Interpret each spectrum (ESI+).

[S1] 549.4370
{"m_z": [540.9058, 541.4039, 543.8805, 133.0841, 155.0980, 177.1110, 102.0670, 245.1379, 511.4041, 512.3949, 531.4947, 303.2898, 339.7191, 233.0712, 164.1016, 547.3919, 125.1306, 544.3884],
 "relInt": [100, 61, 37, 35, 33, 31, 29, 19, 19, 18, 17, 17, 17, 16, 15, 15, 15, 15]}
Tentative composition C30H61O8+. Another ion of the same compound would help confirm this. tR 499 s.

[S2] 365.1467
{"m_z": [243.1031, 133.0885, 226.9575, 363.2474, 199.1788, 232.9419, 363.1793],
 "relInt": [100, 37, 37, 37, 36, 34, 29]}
Tentative composition C19H22N2NaO4+. Another ion of the same compound would help confirm this. tR 578 s.

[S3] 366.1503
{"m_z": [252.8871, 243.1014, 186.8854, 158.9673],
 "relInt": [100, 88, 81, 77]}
Tentative composition C16H25NNaO7+. Another ion of the same compound would help confirm this. tR 566 s.

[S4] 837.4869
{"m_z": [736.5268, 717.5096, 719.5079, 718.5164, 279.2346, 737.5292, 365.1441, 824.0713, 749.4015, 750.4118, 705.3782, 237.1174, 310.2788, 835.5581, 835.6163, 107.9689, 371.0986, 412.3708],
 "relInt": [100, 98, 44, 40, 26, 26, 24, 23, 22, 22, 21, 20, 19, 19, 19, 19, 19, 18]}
Tentative composition C45H71O14+. What was isolated is the M+2 isotope of that ion. tR 503 s.

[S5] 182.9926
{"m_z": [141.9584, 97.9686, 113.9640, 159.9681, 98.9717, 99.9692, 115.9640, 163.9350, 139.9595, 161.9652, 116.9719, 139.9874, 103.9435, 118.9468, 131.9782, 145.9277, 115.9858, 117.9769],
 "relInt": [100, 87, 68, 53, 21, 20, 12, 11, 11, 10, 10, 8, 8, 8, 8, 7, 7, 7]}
Likely inorganic or metal-containing ion. tR 600 s.

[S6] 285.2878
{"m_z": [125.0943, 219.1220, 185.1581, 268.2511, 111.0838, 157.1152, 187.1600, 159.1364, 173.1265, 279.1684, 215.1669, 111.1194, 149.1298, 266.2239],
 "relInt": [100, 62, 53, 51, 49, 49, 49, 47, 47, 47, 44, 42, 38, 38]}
Tentative composition C17H37N2O+. This scan alone may not settle the call. Some main peaks are unassigned, so the spectrum may be mixed. tR 283 s.

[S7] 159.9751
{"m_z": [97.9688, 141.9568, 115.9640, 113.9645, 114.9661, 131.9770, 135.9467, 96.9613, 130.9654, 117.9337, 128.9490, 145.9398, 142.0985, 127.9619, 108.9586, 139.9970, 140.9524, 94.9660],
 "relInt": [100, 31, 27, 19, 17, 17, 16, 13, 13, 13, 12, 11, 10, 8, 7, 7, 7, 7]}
Likely inorganic or metal-containing ion. This scan alone may not settle the call. tR 597 s.

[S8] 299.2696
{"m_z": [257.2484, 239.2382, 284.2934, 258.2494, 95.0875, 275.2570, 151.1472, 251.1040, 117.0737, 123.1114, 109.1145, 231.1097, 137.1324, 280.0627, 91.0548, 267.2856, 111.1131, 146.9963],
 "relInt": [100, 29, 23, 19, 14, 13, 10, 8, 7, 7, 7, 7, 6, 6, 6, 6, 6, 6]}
Tentative composition C17H35N2O2+. Another ion of the same compound would help confirm this. tR 329 s.
Assigned peaks: 91.0548 = C7H7+; 137.1324 = C10H17+ (loss of C7H18N2O2); 151.1472 = C11H19+ (loss of C6H16N2O2); 239.2382 = C16H31O+ (loss of CH4N2O); 257.2484 = C16H33O2+ (loss of CH2N2)

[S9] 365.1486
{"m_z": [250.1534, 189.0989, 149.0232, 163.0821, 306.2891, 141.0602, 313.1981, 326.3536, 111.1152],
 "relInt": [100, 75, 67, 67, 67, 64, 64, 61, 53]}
Tentative composition C19H22N2NaO4+. Another ion of the same compound would help confirm this. tR 330 s.
Assigned peaks: 111.1152 = C8H15+; 149.0232 = C8H5O3+; 163.0821 = C7H12N2NaO+; 189.0989 = C9H14N2NaO+ (loss of C10H8O3); 250.1534 = C16H21NNa+ (loss of C3HNO4)

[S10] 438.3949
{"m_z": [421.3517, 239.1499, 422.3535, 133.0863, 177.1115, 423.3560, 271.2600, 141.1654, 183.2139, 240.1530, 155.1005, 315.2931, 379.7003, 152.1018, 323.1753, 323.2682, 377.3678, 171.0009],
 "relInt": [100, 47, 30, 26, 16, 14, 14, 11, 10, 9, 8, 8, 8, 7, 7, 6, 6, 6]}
Tentative composition C27H52NO3+. Another ion of the same compound would help confirm this. tR 422 s.

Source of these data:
Species: Homo sapiens
MS platform: maXis
Preparation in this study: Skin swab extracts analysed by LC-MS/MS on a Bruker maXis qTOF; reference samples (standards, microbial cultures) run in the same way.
Sample metadata: material: skin swab
Project: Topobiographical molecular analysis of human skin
